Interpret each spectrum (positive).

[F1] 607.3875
data = [(607.3886, 5, "C38H56O4P+ precursor"), (551.3267, 34, "C34H48O4P+ loss of C4H8"), (495.2635, 100, "C30H40O4P+ loss of C8H16"), (439.2012, 52, "C26H32O4P+ loss of C12H24"), (383.1387, 7, "C22H24O4P+")]
ID: Likely formula C38H55O4P ([M+H]+, ion C38H56O4P+). Likely class: Organic phosphoric acids and derivatives. RT 54.6 min.
Structure candidates for C38H55O4P [M+H]+, most likely first: CC(C)(C)c1ccc(OP(=O)(Oc2ccc(C(C)(C)C)cc2C(C)(C)C)Oc2ccc(C(C)(C)C)cc2C(C)(C)C)cc1 (in silico), p=0.16 | (2-tert-butylphenyl) bis(2,4-ditert-butylphenyl) phosphate, CC(C)(C)c1ccc(OP(=O)(Oc2ccccc2C(C)(C)C)Oc2ccc(C(C)(C)C)cc2C(C)(C)C)c(C(C)(C)C)c1, p=0.04 | other, p=0.80

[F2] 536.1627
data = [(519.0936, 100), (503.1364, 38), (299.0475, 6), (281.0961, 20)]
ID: Likely siloxane background ion. A better scan would help confirm this. RT 55.7 min.

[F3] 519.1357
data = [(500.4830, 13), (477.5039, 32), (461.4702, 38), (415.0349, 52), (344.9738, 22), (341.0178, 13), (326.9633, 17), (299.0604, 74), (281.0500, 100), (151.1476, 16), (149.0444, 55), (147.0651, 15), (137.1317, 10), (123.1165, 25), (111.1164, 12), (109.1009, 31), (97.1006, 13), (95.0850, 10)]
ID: Fragments with one fitting formula: 151.1476 C11H19+, 137.1317 C10H17+, 123.1165 C9H15+, 111.1164 C8H15+, 109.1009 C8H13+, 97.1006 C7H13+, 95.0850 C7H11+. RT 56.2 min.

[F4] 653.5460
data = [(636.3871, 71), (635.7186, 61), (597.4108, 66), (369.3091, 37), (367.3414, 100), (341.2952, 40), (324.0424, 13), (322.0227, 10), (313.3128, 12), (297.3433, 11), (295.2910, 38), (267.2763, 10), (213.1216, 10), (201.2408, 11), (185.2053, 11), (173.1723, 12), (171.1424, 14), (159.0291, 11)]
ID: Ion formula C43H73O4+; adduct and structure open. A better scan would help confirm this. Some main peaks are unassigned, so the spectrum may be mixed. RT 52.1 min.

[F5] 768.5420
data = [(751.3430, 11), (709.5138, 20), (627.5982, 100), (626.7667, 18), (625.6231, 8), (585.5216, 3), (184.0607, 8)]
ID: Ion formula probably C43H77NO8P+. The selected precursor is its M+2 isotope peak. RT 54.7 min.

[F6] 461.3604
data = [(443.4267, 4), (167.0324, 4), (149.0592, 8, "C9H9O2+"), (149.0229, 100, "C8H5O3+"), (123.1164, 8, "C9H15+"), (121.1005, 3), (111.1164, 5, "C8H15+"), (109.1006, 10, "C8H13+"), (97.1004, 3), (95.0851, 4)]
ID: Likely formula C29H48O4 ([M+H]+, ion C29H49O4+). Likely class: Benzene and substituted derivatives. RT 52.3 min.
Structure candidates for C29H48O4 [M+H]+, most likely first: 1-O-decyl 2-O-undecyl benzene-1,2-dicarboxylate, CCCCCCCCCCCOC(=O)c1ccccc1C(=O)OCCCCCCCCCC, p=0.19 | 2-henicosoxycarbonylbenzoic acid, CCCCCCCCCCCCCCCCCCCCCOC(=O)c1ccccc1C(=O)O, p=0.07 | 1-O-decyl 2-O-(9-methyldecyl) benzene-1,2-dicarboxylate, CCCCCCCCCCOC(=O)c1ccccc1C(=O)OCCCCCCCCC(C)C, p=0.03 | other, p=0.71

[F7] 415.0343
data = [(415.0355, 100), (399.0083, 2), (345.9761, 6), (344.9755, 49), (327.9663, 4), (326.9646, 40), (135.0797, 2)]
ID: Likely inorganic or metal-containing ion. RT 55.8 min.

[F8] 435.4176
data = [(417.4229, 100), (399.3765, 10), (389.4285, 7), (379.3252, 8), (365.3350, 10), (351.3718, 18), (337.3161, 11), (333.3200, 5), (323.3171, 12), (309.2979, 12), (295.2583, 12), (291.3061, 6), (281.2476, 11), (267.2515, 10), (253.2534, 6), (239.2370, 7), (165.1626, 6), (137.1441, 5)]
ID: Ion formula C29H55O2+; adduct and structure open. A better scan would help confirm this. Some main peaks are unassigned, so the spectrum may be mixed. RT 52.5 min.

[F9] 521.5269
data = [(503.4614, 33), (502.4603, 16), (475.4681, 18), (447.4019, 13), (285.3340, 33), (284.3306, 38), (193.1945, 13, "C14H25+"), (191.1790, 11, "C14H23+"), (165.1633, 22, "C12H21+"), (151.1477, 68, "C11H19+"), (137.1322, 53, "C10H17+"), (127.1113, 17, "C8H15O+"), (125.1321, 40, "C9H17+"), (123.1165, 74, "C9H15+"), (111.1164, 88, "C8H15+"), (109.1008, 100, "C8H13+"), (97.1007, 80, "C7H13+"), (95.0850, 46, "C7H11+")]
ID: Ion formula probably C35H69O2+. A better scan would help confirm this. RT 54.4 min.

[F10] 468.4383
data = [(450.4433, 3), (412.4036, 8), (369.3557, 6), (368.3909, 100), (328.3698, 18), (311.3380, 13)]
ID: Ion formula C29H58NO3+; adduct and structure open. A better scan would help confirm this. RT 52.8 min.

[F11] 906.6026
data = [(891.7415, 6), (861.5096, 5), (794.5511, 6, "C41H81NO11P+ loss of C6H8O2"), (734.5154, 8, "C35H77NO12P+ loss of C12H12O"), (639.3367, 7), (326.3769, 16, "C22H48N+"), (310.2813, 40), (309.2775, 100, "C20H37O2+"), (308.0635, 14, "C11H17O8P+•"), (255.2327, 8), (254.2179, 12), (253.2162, 17, "C16H29O2+"), (227.1998, 28, "C14H27O2+"), (199.1683, 19, "C12H23O2+"), (184.0726, 54, "C5H15NO4P+"), (171.1378, 10, "C10H19O2+"), (135.1164, 6, "C10H15+"), (133.0853, 11)]
ID: Ion formula probably C47H89NO13P+. A better scan would help confirm this. RT 53.0 min.

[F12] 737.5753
data = [(187.0804, 4), (186.0770, 27), (185.0762, 35), (184.0727, 100, "C5H15NO4P+"), (124.9993, 7, "C2H6O4P+")]
ID: Ion formula probably C39H82N2O8P+. A better scan would help confirm this. RT 55.6 min.

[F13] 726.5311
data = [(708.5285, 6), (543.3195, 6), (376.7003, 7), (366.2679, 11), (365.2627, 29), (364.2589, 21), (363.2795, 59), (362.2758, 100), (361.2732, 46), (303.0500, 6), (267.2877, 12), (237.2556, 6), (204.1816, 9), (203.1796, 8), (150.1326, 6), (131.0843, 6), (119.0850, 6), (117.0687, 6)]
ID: Ion formula probably C41H75NO7P+. The selected precursor is its M+2 isotope peak. RT 55.7 min.

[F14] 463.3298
data = [(463.3300, 100, "C30H43N2O2+ precursor"), (445.3206, 3, "C30H41N2O+ loss of H2O"), (363.2058, 4, "C23H27N2O2+ loss of C7H16"), (351.2054, 73, "C22H27N2O2+ loss of C8H16"), (350.1978, 67, "C22H26N2O2+•"), (251.0807, 25, "C15H11N2O2+"), (239.0808, 9, "C14H11N2O2+")]
ID: Tentatively 1,4-bis(octylamino)anthracene-9,10-dione, CCCCCCCCNc1ccc(NCCCCCCCC)c2c1C(=O)c1ccccc1C2=O or a related isomer (C30H42N2O2, [M+H]+). Likely class: Anthracenes. RT 52.3 min.
Structure candidates for C30H42N2O2 [M+H]+, most likely first: 1,4-bis(octylamino)anthracene-9,10-dione, CCCCCCCCNc1ccc(NCCCCCCCC)c2c1C(=O)c1ccccc1C2=O, p=0.26 | 1,4-bis(2-ethylhexylamino)anthracene-9,10-dione, CCCCC(CC)CNc1ccc(NCC(CC)CCCC)c2c1C(=O)c1ccccc1C2=O, p=0.26 | other, p=0.48

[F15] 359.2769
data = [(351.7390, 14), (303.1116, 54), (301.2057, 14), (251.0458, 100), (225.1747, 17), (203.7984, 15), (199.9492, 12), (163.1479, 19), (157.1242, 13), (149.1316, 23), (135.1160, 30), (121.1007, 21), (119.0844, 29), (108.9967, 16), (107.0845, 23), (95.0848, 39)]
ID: Ion formula probably C20H39O5+. This spectrum alone may not be enough to confirm it. RT 54.3 min.

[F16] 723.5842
data = [(723.5854, 83, "C42H79N2O7+ precursor"), (623.4978, 13, "C36H67N2O6+ loss of C6H12O"), (583.4670, 4), (540.4250, 4, "C31H58NO6+ loss of C11H21NO"), (422.3982, 4), (366.3354, 6, "C23H44NO2+"), (340.3198, 100, "C21H42NO2+"), (302.1954, 21, "C15H28NO5+"), (283.2624, 4, "C18H35O2+"), (202.1069, 4), (184.1690, 18, "C11H22NO+"), (184.0729, 10, "C9H12O4+•"), (123.1164, 7, "C9H15+"), (102.0908, 36, "C5H12NO+")]
ID: Ion formula probably C42H79N2O7+. RT 52.1 min.

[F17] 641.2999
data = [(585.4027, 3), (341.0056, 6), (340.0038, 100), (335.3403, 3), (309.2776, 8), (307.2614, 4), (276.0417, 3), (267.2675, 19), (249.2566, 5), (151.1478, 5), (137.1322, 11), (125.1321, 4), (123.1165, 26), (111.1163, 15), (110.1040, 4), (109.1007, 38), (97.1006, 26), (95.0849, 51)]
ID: Fragments with one fitting formula: 151.1478 C11H19+, 137.1322 C10H17+, 123.1165 C9H15+, 111.1163 C8H15+, 109.1007 C8H13+, 97.1006 C7H13+, 95.0849 C7H11+. RT 53.0 min.

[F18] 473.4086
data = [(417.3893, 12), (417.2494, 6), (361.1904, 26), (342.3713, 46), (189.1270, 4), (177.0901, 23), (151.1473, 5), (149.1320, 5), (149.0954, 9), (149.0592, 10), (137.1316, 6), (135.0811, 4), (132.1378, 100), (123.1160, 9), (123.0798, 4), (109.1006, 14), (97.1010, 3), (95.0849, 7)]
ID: Fragments with one fitting formula: 151.1473 C11H19+, 149.1320 C11H17+, 149.0954 C10H13O+, 137.1316 C10H17+, 132.1378 C7H18NO+, 123.1160 C9H15+, 109.1006 C8H13+, 95.0849 C7H11+. Formula candidates: C30H53N2O2+ (score 0.30, explains 78%). RT 54.4 min.

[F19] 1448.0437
data = [(364.2594, 34, "C18H39NO4P+"), (361.2725, 100, "C23H37O3+"), (279.2668, 17, "C19H35O+"), (269.2259, 8), (266.2831, 15, "C18H36N+"), (203.1789, 16, "C15H23+"), (184.0724, 10, "C5H15NO4P+"), (157.1001, 6, "C12H13+"), (147.1167, 6, "C11H15+"), (133.1003, 6, "C10H13+"), (131.0847, 9, "C10H11+"), (121.1007, 12, "C9H13+"), (119.0851, 13, "C9H11+"), (107.0851, 5, "C8H11+"), (105.0695, 7, "C8H9+"), (95.0850, 12, "C7H11+"), (93.0690, 9, "C7H9+"), (91.0534, 12, "C7H7+")]
ID: Likely the lipid PE O-36:5 (C41H74NO7P, [2M+H]+). Another ion of the same compound would help confirm this. RT 56.0 min.

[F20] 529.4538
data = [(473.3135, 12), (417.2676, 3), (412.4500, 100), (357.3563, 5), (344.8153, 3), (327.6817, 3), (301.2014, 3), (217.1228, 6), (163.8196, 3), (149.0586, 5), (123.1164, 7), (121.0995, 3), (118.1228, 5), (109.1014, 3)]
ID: Fragments with one fitting formula: 123.1164 C9H15+, 118.1228 C6H16NO+. Formula candidates: C30H61N2O5+ (score 0.38, explains 50%). RT 53.7 min.

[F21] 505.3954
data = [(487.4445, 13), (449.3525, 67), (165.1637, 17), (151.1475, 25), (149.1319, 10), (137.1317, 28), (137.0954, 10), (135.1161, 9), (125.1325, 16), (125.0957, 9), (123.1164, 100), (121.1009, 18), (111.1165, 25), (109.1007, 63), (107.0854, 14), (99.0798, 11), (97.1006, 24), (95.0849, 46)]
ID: Fragments with one fitting formula: 165.1637 C12H21+, 151.1475 C11H19+, 149.1319 C11H17+, 137.1317 C10H17+, 135.1161 C10H15+, 125.1325 C9H17+, 125.0957 C8H13O+, 123.1164 C9H15+, 121.1009 C9H13+, 111.1165 C8H15+, 109.1007 C8H13+, 107.0854 C8H11+, 97.1006 C7H13+, 95.0849 C7H11+. Formula candidates: C30H53N2O4+ (score 0.17, explains 90%). RT 55.0 min.

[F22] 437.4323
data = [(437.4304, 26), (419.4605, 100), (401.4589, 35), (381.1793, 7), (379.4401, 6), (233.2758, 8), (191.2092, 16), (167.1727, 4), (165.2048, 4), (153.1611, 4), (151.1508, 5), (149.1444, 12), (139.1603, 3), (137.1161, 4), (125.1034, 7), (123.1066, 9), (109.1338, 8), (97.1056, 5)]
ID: Ion formula C29H57O2+; adduct and structure open. A better scan would help confirm this. Some main peaks are unassigned, so the spectrum may be mixed. RT 52.5 min.

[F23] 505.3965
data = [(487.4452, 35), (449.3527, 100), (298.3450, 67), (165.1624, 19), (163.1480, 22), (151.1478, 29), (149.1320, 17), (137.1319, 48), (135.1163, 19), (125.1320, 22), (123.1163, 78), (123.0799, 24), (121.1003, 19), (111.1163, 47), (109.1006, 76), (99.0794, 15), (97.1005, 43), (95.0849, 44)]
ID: Formula candidates: C30H53N2O4+ (score 0.64, explains 92%). Top candidate: [M+H]+ of C30H52N2O4. Under C30H53N2O4+: assigned ions: 298.3450 C20H44N+, 165.1624 C12H21+, 163.1480 C12H19+, 151.1478 C11H19+, 149.1320 C11H17+, 137.1319 C10H17+, 135.1163 C10H15+, 125.1320 C9H17+, 123.1163 C9H15+, 123.0799 C8H11O+, 121.1003 C9H13+, 111.1163 C8H15+, 109.1006 C8H13+, 99.0794 C6H11O+, 97.1005 C7H13+, 95.0849 C7H11+. RT 52.4 min.

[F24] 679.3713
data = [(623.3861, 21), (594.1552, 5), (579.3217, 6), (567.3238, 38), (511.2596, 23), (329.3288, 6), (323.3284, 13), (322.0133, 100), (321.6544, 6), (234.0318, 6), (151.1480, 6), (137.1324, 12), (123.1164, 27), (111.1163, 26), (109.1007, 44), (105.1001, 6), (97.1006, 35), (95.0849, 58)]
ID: Fragments with one fitting formula: 151.1480 C11H19+, 137.1324 C10H17+, 123.1164 C9H15+, 111.1163 C8H15+, 109.1007 C8H13+, 97.1006 C7H13+, 95.0849 C7H11+. RT 55.9 min.

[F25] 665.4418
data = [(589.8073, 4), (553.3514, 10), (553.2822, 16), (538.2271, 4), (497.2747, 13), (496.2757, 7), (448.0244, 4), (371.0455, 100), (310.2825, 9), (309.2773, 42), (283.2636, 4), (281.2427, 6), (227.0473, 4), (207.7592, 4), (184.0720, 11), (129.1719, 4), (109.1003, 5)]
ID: Ion formula probably C39H58FN4O4+. A better scan would help confirm this. RT 54.9 min.

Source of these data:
Species: Homo sapiens
Instrument: LTQ Orbitrap Velos
Method: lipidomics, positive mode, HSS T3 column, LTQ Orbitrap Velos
Extract: MPLEx chloroform phase (lipids)
Time: 48 h
Material: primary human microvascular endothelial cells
Treatment: mock infection
Project: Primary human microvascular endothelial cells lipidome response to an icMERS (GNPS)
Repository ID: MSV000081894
